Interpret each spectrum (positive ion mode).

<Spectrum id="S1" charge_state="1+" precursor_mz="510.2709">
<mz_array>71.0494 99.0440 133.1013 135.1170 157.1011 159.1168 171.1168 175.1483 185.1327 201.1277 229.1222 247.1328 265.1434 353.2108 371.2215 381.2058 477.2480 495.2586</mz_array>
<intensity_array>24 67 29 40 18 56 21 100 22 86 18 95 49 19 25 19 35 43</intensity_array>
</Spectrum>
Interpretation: Tentative composition C26H40NO9+. This spectrum alone may not be enough to confirm it. Estimated probability 0.53. It comes off at 198 s.
Peak assignments: 71.0494 C4H7O+; 99.0440 C5H7O2+; 133.1013 C10H13+; 135.1170 C10H15+; 157.1011 C12H13+; 159.1168 C12H15+; 171.1168 C13H15+; 175.1483 C13H19+; 185.1327 C14H17+; 201.1277 C14H17O+; 229.1222 C15H17O2+; 247.1328 C15H19O3+; 265.1434 C15H21O4+; 353.2108 C23H29O3+; 371.2215 C23H31O4+; 381.2058 C24H29O4+

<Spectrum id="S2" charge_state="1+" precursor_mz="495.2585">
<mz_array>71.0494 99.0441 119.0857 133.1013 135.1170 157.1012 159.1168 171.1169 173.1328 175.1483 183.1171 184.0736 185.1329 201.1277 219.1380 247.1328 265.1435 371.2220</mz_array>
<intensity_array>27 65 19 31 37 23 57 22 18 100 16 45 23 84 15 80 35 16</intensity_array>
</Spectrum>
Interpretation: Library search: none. Ranked ion formulas (unconfirmed): C26H39O9+ (100% of fragment height). Assuming C26H39O9+: assigned ions: 371.2220 C23H31O4+, 265.1435 C15H21O4+, 247.1328 C15H19O3+, 219.1380 C14H19O2+, 201.1277 C14H17O+, 185.1329 C14H17+, 183.1171 C14H15+, 175.1483 C13H19+, 173.1328 C13H17+, 171.1169 C13H15+, 159.1168 C12H15+, 157.1012 C12H13+, 135.1170 C10H15+, 133.1013 C10H13+, 119.0857 C9H11+, 99.0441 C5H7O2+, 71.0494 C4H7O+. It comes off at 200 s.

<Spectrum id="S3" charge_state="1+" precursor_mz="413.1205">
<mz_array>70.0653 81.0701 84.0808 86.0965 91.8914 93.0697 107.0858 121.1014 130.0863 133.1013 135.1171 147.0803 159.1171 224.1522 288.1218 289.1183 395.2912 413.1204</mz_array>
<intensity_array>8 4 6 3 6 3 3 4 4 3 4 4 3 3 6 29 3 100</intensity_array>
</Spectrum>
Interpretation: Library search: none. No confident formula. By mass alone: 159.1171 C12H15+, 135.1171 C10H15+, 133.1013 C10H13+, 130.0863 C6H12NO2+, 121.1014 C9H13+, 107.0858 C8H11+, 93.0697 C7H9+, 86.0965 C5H12N+, 84.0808 C5H10N+, 81.0701 C6H9+, 70.0653 C4H8N+. It comes off at 198 s.

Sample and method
Sample origin: Homo sapiens
Instrument: Q Exactive
Preparation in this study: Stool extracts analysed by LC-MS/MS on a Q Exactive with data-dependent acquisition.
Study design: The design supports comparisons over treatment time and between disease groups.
Material: feces
Time: week 2
Clinical group: Crohn's disease
Title: Untargeted Metabolomics Samples UCSD
Tags: untargeted metabolomics, LCMS
MassIVE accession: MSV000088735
